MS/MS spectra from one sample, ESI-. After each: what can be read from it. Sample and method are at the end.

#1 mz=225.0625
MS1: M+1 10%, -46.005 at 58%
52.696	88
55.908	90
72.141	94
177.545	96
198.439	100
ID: The ion is C7H13O8-. A better scan would help confirm this. Some main peaks are unassigned, so the spectrum may be mixed. It comes off at 0.5 min. CE 30.

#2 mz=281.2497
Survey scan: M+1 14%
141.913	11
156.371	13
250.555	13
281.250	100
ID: The ion is C18H33O2-. A better scan would help confirm this. It comes off at 0.6 min. CE 30.

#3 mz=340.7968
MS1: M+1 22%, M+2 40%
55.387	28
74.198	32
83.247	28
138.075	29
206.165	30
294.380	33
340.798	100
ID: Likely inorganic or metal-containing ion. A better scan would help confirm this. It comes off at 0.6 min. CE 30.

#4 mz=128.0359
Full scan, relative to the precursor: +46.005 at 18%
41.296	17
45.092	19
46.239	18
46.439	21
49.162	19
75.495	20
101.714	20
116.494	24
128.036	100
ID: Tentative composition C5H6NO3-. A better scan would help confirm this. Some main peaks are unassigned, so the spectrum may be mixed. It comes off at 0.5 min. CE 30.

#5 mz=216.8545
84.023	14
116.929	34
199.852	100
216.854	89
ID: Likely inorganic or metal-containing ion. A better scan would help confirm this. It comes off at 0.5 min. CE 30.

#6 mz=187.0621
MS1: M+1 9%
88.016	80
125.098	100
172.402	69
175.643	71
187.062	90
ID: The ion is C8H11O5-. A better scan would help confirm this. Some main peaks are unassigned, so the spectrum may be mixed. It comes off at 0.6 min. CE 30.

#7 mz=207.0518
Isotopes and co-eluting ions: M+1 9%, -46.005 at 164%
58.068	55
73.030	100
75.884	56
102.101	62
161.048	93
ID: The ion is C7H11O7-. It comes off at 0.5 min. CE 30.

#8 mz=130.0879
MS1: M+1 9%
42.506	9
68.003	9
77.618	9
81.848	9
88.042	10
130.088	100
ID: The ion is C6H12NO2-. A better scan would help confirm this. It comes off at 0.5 min. CE 30.

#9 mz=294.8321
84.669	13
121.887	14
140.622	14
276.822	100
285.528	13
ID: Likely inorganic or metal-containing ion. A better scan would help confirm this. It comes off at 0.5 min. CE 30.

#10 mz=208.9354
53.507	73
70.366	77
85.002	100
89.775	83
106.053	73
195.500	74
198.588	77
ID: Tentative composition C5H3Cl2N2OS-. A better scan would help confirm this. Some main peaks are unassigned, so the spectrum may be mixed. It comes off at 0.5 min. CE 30.

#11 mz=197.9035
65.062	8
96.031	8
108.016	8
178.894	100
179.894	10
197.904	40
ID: Likely inorganic or metal-containing ion. It comes off at 0.5 min. CE 30.

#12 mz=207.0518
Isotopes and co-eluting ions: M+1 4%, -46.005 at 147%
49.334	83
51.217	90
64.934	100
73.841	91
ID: The ion is C7H11O7-. A better scan would help confirm this. Some main peaks are unassigned, so the spectrum may be mixed. It comes off at 0.6 min. CE 30.

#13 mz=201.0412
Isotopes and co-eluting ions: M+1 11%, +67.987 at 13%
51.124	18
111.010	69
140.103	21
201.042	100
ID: The ion is C8H9O6-. It comes off at 0.5 min. CE 30.
Peaks: 201.042 C8H9O6- (precursor); 111.010 C5H3O3- loss of C3H6O3

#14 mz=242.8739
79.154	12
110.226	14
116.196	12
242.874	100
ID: Likely inorganic or metal-containing ion. A better scan would help confirm this. It comes off at 0.6 min. CE 30.

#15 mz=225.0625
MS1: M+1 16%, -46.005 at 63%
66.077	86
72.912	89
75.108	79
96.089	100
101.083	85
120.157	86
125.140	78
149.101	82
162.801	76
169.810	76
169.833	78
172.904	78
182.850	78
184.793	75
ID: The ion is C7H13O8-. A better scan would help confirm this. Some main peaks are unassigned, so the spectrum may be mixed. It comes off at 0.6 min. CE 30.

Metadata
Acquired on: Thermo Orbitrap Exploris 120
Preparation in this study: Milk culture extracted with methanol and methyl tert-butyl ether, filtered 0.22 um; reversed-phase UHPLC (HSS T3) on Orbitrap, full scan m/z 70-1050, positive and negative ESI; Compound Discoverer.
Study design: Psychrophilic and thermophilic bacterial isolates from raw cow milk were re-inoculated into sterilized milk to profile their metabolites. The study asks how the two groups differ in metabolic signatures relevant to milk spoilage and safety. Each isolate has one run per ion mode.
Material: sterilized milk culture
Treatment: psychrophilic isolate inoculated, 6.5 C for 10 days
Strain: isolate A40
Group: psychrophile
Method: negative ion mode
Study: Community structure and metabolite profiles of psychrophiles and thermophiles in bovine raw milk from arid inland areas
